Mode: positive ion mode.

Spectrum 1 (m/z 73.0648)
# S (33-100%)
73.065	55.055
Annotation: Likely formula C4H8O ([M+H]+, ion C4H9O+). Likely class: Organooxygen compounds. Eluted at 623 s.
Peak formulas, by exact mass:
  m/z 73.065 C4H9O+ (precursor)
  m/z 55.055 C4H7+
Possible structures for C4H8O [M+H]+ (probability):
  Butanone, CCC(C)=O (47%)
  2-methylpropanal, CC(C)C=O (11%)
  not listed (42%)

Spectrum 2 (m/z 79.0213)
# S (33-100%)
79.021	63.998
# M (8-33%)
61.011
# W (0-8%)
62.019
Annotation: Best structure, with high confidence: Dimethyl sulfoxide, C[S+](C)[O-] (C2H6OS, [M+H]+). Eluted at 619 s.
Peak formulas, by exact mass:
  m/z 79.021 C2H7OS+ (precursor)
  m/z 61.011 C2H5S+
Possible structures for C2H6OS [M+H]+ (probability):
  Dimethyl sulfoxide, C[S+](C)[O-] (90%)
  not listed (10%)

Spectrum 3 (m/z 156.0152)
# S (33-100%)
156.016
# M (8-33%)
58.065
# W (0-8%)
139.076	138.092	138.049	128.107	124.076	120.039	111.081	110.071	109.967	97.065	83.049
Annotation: Neutral losses: HCl to 120.039. Eluted at 623 s.

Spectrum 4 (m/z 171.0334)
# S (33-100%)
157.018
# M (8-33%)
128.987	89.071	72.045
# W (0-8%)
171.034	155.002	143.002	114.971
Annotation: Likely calcium adduct ion: CaC7H10NNa+. Eluted at 619 s.

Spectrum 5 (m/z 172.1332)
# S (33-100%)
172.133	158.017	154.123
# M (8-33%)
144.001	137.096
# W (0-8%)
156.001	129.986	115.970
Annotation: Composition C9H18NO2+; not identified further. Much of the strong signal is not assigned to this ion. Eluted at 619 s.

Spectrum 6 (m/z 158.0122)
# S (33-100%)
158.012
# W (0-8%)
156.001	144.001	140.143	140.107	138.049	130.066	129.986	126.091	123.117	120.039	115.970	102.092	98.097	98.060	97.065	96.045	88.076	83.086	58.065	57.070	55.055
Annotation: Not annotated. Eluted at 620 s.

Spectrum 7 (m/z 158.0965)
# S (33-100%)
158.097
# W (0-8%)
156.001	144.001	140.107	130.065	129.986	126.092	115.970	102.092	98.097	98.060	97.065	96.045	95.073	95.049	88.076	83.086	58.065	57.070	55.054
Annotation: Ion formula probably C11H12N+. This scan alone may not settle the call. Eluted at 624 s.

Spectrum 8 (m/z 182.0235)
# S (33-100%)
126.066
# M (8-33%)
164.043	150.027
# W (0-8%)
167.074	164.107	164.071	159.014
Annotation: Likely iron adduct ion: FeC4H14O4+. This scan alone may not settle the call. Eluted at 626 s.

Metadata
Acquired on: Q Exactive HF
Preparation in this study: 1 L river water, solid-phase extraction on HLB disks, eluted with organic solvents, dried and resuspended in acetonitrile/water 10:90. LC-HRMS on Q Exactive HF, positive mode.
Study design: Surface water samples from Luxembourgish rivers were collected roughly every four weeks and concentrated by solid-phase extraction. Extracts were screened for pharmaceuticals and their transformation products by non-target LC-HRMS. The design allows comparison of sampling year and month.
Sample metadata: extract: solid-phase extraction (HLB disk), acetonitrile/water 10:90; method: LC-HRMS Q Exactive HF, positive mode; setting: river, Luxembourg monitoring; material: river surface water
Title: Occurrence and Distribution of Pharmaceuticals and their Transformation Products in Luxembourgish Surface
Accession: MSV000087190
